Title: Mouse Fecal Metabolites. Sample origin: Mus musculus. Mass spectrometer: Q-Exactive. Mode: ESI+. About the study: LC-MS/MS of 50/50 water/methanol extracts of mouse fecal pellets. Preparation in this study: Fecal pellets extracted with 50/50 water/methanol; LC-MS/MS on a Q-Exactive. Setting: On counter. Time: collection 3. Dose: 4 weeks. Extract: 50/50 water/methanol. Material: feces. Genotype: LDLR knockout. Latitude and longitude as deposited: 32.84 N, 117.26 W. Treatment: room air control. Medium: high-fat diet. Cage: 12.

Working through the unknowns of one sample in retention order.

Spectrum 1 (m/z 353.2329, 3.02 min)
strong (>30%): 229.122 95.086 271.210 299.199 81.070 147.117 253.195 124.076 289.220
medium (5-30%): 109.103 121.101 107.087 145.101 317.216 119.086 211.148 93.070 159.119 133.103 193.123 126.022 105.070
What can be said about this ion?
Small ions: 147.117 C11H15+, 145.101 C11H13+, 121.101 C9H13+, 119.086 C9H11+, 105.070 C8H9+, 95.086 C7H11+, 93.070 C7H9+, 81.070 C6H9+.

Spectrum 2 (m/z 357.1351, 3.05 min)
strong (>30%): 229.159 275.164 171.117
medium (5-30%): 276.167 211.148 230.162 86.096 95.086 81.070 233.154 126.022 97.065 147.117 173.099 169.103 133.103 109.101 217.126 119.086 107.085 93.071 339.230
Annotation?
Small ions: 171.117 C13H15+, 147.117 C11H15+, 119.086 C9H11+, 109.101 C8H13+, 107.085 C8H11+, 95.086 C7H11+, 93.071 C7H9+, 86.096 C5H12N+, 81.070 C6H9+. Possible markers: 86.096 (leucine or isoleucine immonium).

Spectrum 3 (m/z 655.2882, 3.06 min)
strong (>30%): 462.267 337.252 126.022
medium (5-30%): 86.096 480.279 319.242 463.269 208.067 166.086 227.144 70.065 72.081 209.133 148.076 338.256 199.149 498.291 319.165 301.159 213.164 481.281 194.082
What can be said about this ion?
Likely formula C28H47NO11S2 ([M+NH4]+, ion C28H51N2O11S2+). Estimated probability 0.74.
Annotated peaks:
m/z 70.065 C4H8N+
m/z 72.081 C4H10N+
m/z 86.096 C5H12N+
m/z 126.022 C2H8NO3S+
m/z 148.076 C9H10NO+
m/z 166.086 C9H12NO2+
m/z 194.082 C10H12NO3+
m/z 199.149 C15H19+
m/z 208.067 C10H12N2OS+•
m/z 213.164 C16H21+
m/z 227.144 C16H19O+
m/z 319.165 C17H23N2O4+

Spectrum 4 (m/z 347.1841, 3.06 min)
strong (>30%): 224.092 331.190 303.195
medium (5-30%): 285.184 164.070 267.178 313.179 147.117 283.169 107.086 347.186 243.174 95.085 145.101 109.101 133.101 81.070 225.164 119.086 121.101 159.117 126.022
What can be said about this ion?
Composition C20H27O5+; not identified further.

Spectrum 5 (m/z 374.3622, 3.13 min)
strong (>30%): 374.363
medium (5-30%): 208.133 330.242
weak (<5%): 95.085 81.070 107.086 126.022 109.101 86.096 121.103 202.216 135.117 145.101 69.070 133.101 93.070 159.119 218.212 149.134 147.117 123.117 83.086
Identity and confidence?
Tentative composition C22H48NO3+. The call may need more than this one scan.

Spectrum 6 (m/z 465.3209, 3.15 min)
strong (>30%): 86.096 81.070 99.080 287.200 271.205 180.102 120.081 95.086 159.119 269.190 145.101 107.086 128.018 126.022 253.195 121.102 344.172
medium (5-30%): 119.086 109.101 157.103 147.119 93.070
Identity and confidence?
Small ions: 145.101 C11H13+, 121.102 C9H13+, 120.081 C8H10N+, 119.086 C9H11+, 109.101 C8H13+, 107.086 C8H11+, 95.086 C7H11+, 93.070 C7H9+, 86.096 C5H12N+, 81.070 C6H9+. Possible markers: 120.081 (phenylalanine immonium), 86.096 (leucine or isoleucine immonium).

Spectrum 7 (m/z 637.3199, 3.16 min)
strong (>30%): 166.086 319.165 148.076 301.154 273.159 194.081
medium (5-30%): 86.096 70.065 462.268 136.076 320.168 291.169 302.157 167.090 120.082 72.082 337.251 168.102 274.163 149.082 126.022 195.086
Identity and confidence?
Tentative composition C34H45N4O8+. Estimated probability 0.51.
Annotated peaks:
m/z 70.065 C4H8N+
m/z 72.082 C4H10N+
m/z 86.096 C5H12N+
m/z 136.076 C8H10NO+
m/z 148.076 C9H10NO+
m/z 166.086 C9H12NO2+
m/z 168.102 C9H14NO2+
m/z 194.081 C10H12NO3+
m/z 273.159 C16H21N2O2+
m/z 291.169 C16H23N2O3+
m/z 301.154 C17H21N2O3+
m/z 319.165 C17H23N2O4+
m/z 337.251 C24H33O+

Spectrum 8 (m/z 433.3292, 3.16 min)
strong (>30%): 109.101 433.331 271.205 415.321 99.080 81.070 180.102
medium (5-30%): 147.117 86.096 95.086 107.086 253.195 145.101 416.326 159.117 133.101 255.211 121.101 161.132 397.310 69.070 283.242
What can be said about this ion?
Neutral losses: H2O to 415.321, 2 H2O to 397.310. Small ions: 161.132 C12H17+, 159.117 C12H15+, 147.117 C11H15+, 145.101 C11H13+, 133.101 C10H13+, 121.101 C9H13+, 109.101 C8H13+, 107.086 C8H11+, 95.086 C7H11+, 86.096 C5H12N+, 81.070 C6H9+, 69.070 C5H9+. Possible markers: 86.096 (leucine or isoleucine immonium).
